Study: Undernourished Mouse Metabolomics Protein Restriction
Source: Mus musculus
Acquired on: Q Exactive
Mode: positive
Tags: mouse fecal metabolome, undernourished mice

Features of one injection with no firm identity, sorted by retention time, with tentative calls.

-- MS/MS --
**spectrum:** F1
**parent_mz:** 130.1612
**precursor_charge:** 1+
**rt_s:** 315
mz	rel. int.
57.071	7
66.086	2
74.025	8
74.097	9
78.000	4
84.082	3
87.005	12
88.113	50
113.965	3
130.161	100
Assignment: Mass differences fit C3H6 to 88.113, C4H8 to 74.097. Fragments with one fitting formula: 74.097 C4H12N+, 57.071 C4H9+.

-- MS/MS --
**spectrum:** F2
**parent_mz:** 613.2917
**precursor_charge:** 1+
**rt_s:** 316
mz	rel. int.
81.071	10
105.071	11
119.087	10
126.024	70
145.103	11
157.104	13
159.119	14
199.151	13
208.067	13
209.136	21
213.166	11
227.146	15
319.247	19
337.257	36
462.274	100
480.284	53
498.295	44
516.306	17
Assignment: Fragments with one fitting formula: 81.071 C6H9+.

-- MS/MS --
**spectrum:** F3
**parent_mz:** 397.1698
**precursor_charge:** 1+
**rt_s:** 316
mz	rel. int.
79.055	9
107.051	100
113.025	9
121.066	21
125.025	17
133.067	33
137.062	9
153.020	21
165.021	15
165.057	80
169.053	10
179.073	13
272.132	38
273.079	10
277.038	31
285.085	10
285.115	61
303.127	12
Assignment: Best ion formula, uncertain: C20H29O6S+. Another ion of the same compound would help confirm this.

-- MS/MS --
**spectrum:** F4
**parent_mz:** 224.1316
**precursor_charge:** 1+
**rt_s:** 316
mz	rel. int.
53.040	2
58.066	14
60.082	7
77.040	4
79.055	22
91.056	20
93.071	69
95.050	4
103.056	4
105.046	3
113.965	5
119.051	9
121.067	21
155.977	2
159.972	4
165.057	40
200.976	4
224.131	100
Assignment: Mass differences fit C3H9N to 165.057. Fragments with one fitting formula: 60.082 C3H10N+, 58.066 C3H8N+.

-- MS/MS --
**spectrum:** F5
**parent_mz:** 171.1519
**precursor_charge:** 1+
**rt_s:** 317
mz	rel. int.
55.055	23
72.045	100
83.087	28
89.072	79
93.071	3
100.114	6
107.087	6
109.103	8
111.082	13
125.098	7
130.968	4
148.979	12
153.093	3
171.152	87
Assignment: Fragments with one fitting formula: 83.087 C6H11+, 72.045 C3H6NO+, 55.055 C4H7+.

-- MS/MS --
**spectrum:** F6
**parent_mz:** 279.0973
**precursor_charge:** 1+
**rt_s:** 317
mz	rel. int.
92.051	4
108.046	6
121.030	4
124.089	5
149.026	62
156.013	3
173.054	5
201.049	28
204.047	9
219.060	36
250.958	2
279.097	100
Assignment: Best ion formula, uncertain: C13H15N2O5+. The call may need more than this one scan.

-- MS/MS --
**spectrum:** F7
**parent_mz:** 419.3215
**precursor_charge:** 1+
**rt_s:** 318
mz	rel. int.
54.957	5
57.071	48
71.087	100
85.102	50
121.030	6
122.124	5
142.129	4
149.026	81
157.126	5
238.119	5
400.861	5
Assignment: Fragments with one fitting formula: 71.087 C5H11+, 57.071 C4H9+.

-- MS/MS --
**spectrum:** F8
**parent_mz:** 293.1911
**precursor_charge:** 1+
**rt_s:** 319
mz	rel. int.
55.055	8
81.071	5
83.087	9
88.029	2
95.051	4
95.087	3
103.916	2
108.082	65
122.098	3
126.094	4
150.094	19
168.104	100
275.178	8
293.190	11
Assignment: Fragments with one fitting formula: 83.087 C6H11+, 81.071 C6H9+, 55.055 C4H7+.
